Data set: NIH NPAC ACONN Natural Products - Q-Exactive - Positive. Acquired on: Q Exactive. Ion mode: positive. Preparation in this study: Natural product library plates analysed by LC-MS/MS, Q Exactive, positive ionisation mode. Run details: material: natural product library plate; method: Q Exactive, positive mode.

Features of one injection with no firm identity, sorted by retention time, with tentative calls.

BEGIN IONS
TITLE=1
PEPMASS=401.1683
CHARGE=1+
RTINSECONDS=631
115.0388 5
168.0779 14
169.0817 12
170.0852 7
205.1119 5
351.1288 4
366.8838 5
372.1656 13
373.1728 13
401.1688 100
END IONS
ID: Losses from the precursor: CO to 373.1728. By mass alone: 115.0388 C5H7O3+. No confident formula. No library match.

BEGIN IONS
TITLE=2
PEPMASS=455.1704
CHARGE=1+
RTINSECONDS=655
159.0439 17 C10H7O2+
161.0596 11 C10H9O2+
189.0546 100 C11H9O3+
189.0909 6 C12H13O2+
215.0342 9 C12H7O4+
217.0860 10 C13H13O3+
233.0427 6
377.1358 17
405.1330 24 C24H21O6+ loss of CH6O2
423.1439 7 C24H23O7+ loss of CH4O
END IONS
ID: Tentative composition C25H27O8+.
Chance of each structure for C25H26O8 [M+H]+: CC=C(C)c1cc(OC)c(C)c2c1Oc1c(COC)c(O)cc(C(C)=CC(=O)O)c1C(=O)O2 13%; something else 87%

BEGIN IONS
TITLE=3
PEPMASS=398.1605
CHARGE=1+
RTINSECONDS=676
108.0569 7 C7H8O+•
153.0552 6 C8H9O3+
163.0754 14 C10H11O2+
168.0781 25 C9H12O3+•
174.1038 5 C12H14O+•
203.1067 11 C13H15O2+
222.0876 5
262.1205 5 C15H18O4+•
370.1672 11
398.1601 100 C22H24NO6+ precursor
END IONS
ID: Tentative composition C22H24NO6+.

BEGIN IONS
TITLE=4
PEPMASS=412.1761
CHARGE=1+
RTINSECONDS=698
125.0594 7 C7H9O2+
167.0706 7 C9H11O3+
182.0937 24 C10H14O3+•
187.1123 6 C13H15O+
217.1227 12 C14H17O2+
247.1330 6 C15H19O3+
276.1353 7 C16H20O4+•
383.1730 11 C22H25NO5+•
384.1815 13 C22H26NO5+ loss of CO
412.1754 100 C23H26NO6+ precursor
END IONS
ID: Likely formula C23H25NO6 ([M+H]+, ion C23H26NO6+).

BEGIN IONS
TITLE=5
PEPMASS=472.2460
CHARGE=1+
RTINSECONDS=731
172.0724 4 C9H11NNaO+
281.1389 12 C16H20NNaO2+•
316.1683 5 C20H23NNaO+
322.2446 3
372.1937 69 C23H27NNaO2+
428.2560 30 C27H35NNaO2+ loss of CO2
472.2455 100 C28H35NNaO4+ precursor
END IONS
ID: Likely formula C28H35NO4 ([M+Na]+, ion C28H35NNaO4+). Another ion of the same compound would help confirm this.

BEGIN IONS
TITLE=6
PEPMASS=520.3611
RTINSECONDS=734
66.9331 5
76.9763 4
89.0814 4
197.8031 5
351.8846 6
417.2967 19 C24H42NaO4+
433.2921 100 C24H42NaO5+ loss of C4H9NO
520.3618 31 C28H51NNaO6+ precursor
END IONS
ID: Tentative composition C28H51NNaO6+.

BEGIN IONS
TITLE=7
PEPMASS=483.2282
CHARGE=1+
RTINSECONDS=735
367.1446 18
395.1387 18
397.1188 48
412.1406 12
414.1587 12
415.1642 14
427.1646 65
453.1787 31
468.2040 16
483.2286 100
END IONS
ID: Losses from the precursor: C4H8 to 427.1646, C5H8 to 415.1642. No confident formula. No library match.

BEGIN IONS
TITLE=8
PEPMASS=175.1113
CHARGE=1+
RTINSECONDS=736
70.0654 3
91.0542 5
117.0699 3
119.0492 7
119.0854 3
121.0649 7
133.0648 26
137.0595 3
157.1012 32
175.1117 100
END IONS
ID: Losses from the precursor: H2O to 157.1012, C3H6 to 133.0648, C4H8 to 119.0492. By mass alone: 157.1012 C12H13+, 121.0649 C8H9O+, 119.0854 C9H11+, 117.0699 C9H9+, 91.0542 C7H7+. No confident formula. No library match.
